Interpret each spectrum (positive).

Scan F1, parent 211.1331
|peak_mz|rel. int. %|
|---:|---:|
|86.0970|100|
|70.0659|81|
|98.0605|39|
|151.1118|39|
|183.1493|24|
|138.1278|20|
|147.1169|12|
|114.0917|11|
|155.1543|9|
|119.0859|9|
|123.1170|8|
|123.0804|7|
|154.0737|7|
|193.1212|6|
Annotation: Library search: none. No confident formula. Mass differences fit C2H4O2 to 151.1118, CH2O2 + H2O to 147.1169. Low-mass fragments fit 151.1118 C10H15O+, 147.1169 C11H15+, 138.1278 C9H16N+, 123.1170 C9H15+, 123.0804 C8H11O+, 119.0859 C9H11+, 86.0970 C5H12N+. Commonly read as 86.0970 (leucine or isoleucine immonium), though other structures fit. Retention 536 s.

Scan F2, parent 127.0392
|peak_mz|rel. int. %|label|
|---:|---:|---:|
|127.0393|100|C6H7O3+ precursor|
|109.0288|23|C6H5O2+|
|81.0341|13|C5H5O+|
|85.0516|9||
|81.0705|7||
|71.0499|5|C4H7O+|
|109.0652|3||
|99.0446|3|C5H7O2+|
|84.9603|3||
|110.0240|2||
|79.0550|2||
|85.0287|1|C4H5O2+|
|85.0652|1||
|85.9638|1||
Annotation: Composition C6H7O3+; not identified further. Class: Phenols. A better scan would help confirm this. Retention 517 s.

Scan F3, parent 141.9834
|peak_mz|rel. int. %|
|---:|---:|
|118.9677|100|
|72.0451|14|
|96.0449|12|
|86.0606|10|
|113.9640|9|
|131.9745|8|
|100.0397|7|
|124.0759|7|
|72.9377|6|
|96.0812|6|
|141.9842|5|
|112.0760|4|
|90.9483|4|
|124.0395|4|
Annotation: Probably not a sample metabolite as such: chromium adduct ion, CrC2H6N2O2+. Retention 528 s.

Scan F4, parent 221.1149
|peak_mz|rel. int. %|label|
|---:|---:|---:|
|221.1146|100|C11H18NaO3+ precursor|
|95.0860|16|C7H11+|
|203.1794|15||
|147.1171|13|C11H15+|
|90.9772|13||
|119.0856|13|C9H11+|
|81.0704|12|C6H9+|
|107.0858|12|C8H11+|
|109.1016|11|C8H13+|
|133.1012|11|C10H13+|
|105.0700|9|C8H9+|
|174.9851|9||
|175.0278|8||
|93.0701|8|C7H9+|
Annotation: Best ion formula, uncertain: C11H18NaO3+. May be an in-source fragment. Retention 529 s.

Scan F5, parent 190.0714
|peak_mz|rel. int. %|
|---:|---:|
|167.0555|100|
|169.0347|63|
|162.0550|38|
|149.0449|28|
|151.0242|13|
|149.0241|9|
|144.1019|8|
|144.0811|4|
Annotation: Likely siloxane background ion. Retention 533 s.

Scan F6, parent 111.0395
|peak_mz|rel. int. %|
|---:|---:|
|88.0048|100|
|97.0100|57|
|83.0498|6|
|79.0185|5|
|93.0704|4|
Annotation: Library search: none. No confident formula. Retention 516 s.

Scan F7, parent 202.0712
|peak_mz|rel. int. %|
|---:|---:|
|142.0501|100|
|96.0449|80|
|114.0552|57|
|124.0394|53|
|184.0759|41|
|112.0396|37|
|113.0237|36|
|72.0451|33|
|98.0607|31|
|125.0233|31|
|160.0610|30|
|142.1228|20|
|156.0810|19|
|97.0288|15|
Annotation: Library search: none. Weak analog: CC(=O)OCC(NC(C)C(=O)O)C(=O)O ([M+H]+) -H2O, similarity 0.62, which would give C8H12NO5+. Formula candidates: C8H12NO5+, score 0.60. Assuming C8H12NO5+: fragment formulas: 160.0610 C6H10NO4+, 142.0501 C6H8NO3+, 125.0233 C6H5O3+, 124.0394 C6H6NO2+, 114.0552 C5H8NO2+, 113.0237 C5H5O3+, 112.0396 C5H6NO2+, 98.0607 C5H8NO+, 97.0288 C5H5O2+, 96.0449 C5H6NO+, 72.0451 C3H6NO+. Mass differences fit C2H2O to 160.0610, C2H4O2 to 142.0501. Retention 520 s.

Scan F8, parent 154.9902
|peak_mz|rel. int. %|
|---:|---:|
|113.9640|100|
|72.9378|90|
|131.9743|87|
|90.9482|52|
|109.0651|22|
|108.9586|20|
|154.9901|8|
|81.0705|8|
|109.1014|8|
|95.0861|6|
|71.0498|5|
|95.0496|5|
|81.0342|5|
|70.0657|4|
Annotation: Likely inorganic or metal-containing ion. Retention 530 s.

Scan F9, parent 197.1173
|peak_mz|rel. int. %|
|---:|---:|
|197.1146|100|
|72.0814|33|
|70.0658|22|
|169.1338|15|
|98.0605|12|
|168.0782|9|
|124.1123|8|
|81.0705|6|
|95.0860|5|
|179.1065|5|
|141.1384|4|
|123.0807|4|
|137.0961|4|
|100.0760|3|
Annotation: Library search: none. No confident formula. Mass differences fit H2O to 179.1065, C2H4O2 to 137.0961. Low-mass fragments fit 137.0961 C9H13O+, 124.1123 C8H14N+, 123.0807 C8H11O+, 95.0860 C7H11+, 81.0705 C6H9+, 72.0814 C4H10N+. Retention 526 s.

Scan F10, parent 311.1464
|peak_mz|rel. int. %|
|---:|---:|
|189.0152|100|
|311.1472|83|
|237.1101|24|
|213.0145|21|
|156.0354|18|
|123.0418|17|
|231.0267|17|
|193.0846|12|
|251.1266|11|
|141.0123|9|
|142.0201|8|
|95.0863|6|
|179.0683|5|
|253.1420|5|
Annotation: Best ion formula, uncertain: C14H24NaO6+. A better scan would help confirm this. Retention 523 s.

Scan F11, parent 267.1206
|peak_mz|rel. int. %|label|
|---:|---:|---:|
|169.0472|100|C6H10NaO4+|
|267.1201|87|C12H20NaO5+ precursor|
|220.9061|26||
|163.0731|13|C8H12NaO2+|
|209.0785|12|C9H14NaO4+|
|226.0684|10||
|210.9214|9||
|192.9113|9||
|151.0370|8|C6H8NaO3+|
|207.1003|6|C10H16NaO3+|
|249.0757|6||
|95.0859|6|C7H11+|
|219.0652|5||
|123.0422|5|C5H8NaO2+|
Annotation: Best ion formula, uncertain: C12H20NaO5+. The call may need more than this one scan. Retention 533 s.

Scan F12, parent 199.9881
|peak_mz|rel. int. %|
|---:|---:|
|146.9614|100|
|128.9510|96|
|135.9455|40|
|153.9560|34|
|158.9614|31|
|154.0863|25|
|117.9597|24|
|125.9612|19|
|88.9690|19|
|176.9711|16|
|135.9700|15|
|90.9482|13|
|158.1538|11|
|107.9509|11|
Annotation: Likely inorganic or metal-containing ion. Retention 518 s.

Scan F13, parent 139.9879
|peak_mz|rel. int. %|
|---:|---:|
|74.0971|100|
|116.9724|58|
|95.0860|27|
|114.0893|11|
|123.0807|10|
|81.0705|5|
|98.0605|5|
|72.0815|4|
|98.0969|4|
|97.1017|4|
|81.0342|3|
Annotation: Likely inorganic or metal-containing ion. A better scan would help confirm this. Retention 524 s.

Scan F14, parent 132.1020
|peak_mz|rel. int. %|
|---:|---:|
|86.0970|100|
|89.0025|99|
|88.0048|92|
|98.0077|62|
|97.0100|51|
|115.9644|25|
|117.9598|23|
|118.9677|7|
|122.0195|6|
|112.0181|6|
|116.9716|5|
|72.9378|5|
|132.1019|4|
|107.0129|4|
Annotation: Ion C6H14NO2+, likely [M+H]+ of C6H13NO2; structure open. Much of the strong signal is not assigned to this ion. Retention 527 s.

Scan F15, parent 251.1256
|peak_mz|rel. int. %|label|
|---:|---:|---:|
|251.1255|100|C12H20NaO4+ precursor|
|193.0836|51|C9H14NaO3+|
|163.0737|7|C8H12NaO2+|
|121.1016|4|C9H13+|
|95.0861|4|C7H11+|
|81.0707|4|C6H9+|
|105.0704|4|C8H9+|
|109.1018|4|C8H13+|
|107.0859|4|C8H11+|
|233.1538|3||
|93.0707|3|C7H9+|
|215.1437|3||
|145.1013|3|C11H13+|
|95.0497|2|C6H7O+|
Annotation: Ion C12H20NaO4+, likely [M+Na]+ of C12H20O4; structure open. Retention 532 s.

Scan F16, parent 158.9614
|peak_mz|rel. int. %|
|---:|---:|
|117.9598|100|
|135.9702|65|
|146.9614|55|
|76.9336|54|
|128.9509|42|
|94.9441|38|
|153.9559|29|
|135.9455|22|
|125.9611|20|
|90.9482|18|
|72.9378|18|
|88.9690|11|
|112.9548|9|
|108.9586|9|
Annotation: Likely inorganic or metal-containing ion. Retention 534 s.

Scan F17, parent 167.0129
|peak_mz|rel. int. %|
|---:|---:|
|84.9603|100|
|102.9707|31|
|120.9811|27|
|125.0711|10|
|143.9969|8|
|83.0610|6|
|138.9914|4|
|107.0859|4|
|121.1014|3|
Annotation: Likely inorganic or metal-containing ion. Retention 522 s.

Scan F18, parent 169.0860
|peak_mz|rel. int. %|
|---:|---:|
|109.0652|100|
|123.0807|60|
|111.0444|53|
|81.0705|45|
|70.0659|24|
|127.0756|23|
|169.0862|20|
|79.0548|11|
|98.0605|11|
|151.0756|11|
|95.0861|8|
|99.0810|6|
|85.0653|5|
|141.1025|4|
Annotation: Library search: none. No confident formula. Mass differences fit H2O to 151.0756, C2H2O to 127.0756, CH2O2 to 123.0807, C2H4O2 to 109.0652. Low-mass fragments fit 127.0756 C7H11O2+, 123.0807 C8H11O+, 111.0444 C6H7O2+, 109.0652 C7H9O+, 99.0810 C6H11O+, 98.0605 C5H8NO+, 95.0861 C7H11+, 85.0653 C5H9O+, 81.0705 C6H9+, 79.0548 C6H7+. Retention 516 s.

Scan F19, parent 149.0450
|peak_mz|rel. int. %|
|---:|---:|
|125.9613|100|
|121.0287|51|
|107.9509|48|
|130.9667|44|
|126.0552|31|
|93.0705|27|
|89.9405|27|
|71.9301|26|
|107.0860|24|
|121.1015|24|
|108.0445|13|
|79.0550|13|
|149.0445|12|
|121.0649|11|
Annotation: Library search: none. No confident formula. Low-mass fragments fit 126.0552 C6H8NO2+. Retention 518 s.

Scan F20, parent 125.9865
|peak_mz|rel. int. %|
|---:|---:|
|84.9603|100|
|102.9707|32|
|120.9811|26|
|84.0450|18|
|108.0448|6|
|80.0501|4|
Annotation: Probably not a sample metabolite as such: calcium adduct ion, CaC3H4NO2+. Retention 522 s.

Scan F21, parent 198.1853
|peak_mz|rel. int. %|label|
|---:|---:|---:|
|91.0548|100|C7H7+|
|115.9644|70||
|133.9749|48||
|198.1854|46|C12H24NO+ precursor|
|156.1749|40|C10H22N+|
|83.0862|30|C6H11+|
|74.9383|15||
|86.0607|15|C4H8NO+|
|97.1016|12|C7H13+|
|92.9486|10||
|144.9653|7||
|156.9905|6||
|126.9556|6||
|157.0969|5||
Annotation: Best ion formula, uncertain: C12H24NO+. The call may need more than this one scan. Retention 523 s.
Possible structures for C12H23NO [M+H]+ (probability): N-[(E)-dec-2-enyl]acetamide, CCCCCCCC=CCNC(C)=O (10%); not listed (90%)

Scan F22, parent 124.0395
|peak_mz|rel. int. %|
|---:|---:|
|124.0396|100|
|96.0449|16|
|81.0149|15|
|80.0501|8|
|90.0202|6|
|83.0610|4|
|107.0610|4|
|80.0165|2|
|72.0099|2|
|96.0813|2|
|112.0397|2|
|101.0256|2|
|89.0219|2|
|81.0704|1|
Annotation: Ion C6H6NO2+, likely [M+H]+ of C6H5NO2; structure open. Retention 521 s.

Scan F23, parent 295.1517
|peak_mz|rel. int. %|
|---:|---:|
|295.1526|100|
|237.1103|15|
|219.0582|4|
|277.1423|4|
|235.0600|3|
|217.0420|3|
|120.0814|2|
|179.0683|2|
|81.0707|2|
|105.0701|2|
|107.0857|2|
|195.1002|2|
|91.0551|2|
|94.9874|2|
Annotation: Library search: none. Formula candidates: C14H24NaO5+, score 0.22. Mass differences fit H2O to 277.1423. Low-mass fragments fit 120.0814 C8H10N+, 107.0857 C8H11+, 105.0701 C8H9+. Commonly read as 120.0814 (phenylalanine immonium), though other structures fit. Retention 526 s.

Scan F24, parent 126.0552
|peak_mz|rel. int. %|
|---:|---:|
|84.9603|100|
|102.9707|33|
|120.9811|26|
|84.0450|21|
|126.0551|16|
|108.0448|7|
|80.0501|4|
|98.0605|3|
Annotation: Ion C6H8NO2+, likely [M+H]+ of C6H7NO2; structure open. Much of the strong signal is not assigned to this ion. Retention 531 s.

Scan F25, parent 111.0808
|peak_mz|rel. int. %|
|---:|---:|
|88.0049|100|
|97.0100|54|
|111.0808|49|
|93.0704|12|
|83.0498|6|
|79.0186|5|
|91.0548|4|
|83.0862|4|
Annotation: Composition C7H11O+; not identified further. May be an in-source fragment. Much of the strong signal is not assigned to this ion. Retention 521 s.

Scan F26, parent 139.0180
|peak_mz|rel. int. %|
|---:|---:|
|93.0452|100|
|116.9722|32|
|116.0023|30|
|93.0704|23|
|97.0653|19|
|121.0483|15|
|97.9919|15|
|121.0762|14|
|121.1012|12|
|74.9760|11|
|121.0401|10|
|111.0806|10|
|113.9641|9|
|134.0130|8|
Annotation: Likely inorganic or metal-containing ion. A better scan would help confirm this. Retention 526 s.

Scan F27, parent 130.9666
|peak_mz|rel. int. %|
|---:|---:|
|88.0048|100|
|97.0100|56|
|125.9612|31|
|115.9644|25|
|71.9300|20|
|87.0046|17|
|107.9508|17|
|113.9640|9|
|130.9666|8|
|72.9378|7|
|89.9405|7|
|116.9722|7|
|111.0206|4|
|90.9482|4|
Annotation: Probably not a sample metabolite as such: iron adduct ion, FeC2H5NO2+. A better scan would help confirm this. Retention 531 s.

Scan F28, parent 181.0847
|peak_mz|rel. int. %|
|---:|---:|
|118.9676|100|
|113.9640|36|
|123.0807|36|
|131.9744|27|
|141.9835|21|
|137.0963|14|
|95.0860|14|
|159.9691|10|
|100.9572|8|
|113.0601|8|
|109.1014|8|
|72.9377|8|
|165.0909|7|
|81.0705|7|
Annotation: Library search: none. No confident formula. Mass differences fit CO2 to 137.0963. Low-mass fragments fit 137.0963 C9H13O+, 123.0807 C8H11O+, 113.0601 C6H9O2+, 109.1014 C8H13+, 95.0860 C7H11+, 81.0705 C6H9+. Retention 535 s.

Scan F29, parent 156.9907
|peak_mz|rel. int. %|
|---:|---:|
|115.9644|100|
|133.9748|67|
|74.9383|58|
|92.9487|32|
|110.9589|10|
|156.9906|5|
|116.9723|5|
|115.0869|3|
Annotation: Likely inorganic or metal-containing ion. Retention 520 s.

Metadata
MS platform: Q Exactive
Run type: blank
Dataset: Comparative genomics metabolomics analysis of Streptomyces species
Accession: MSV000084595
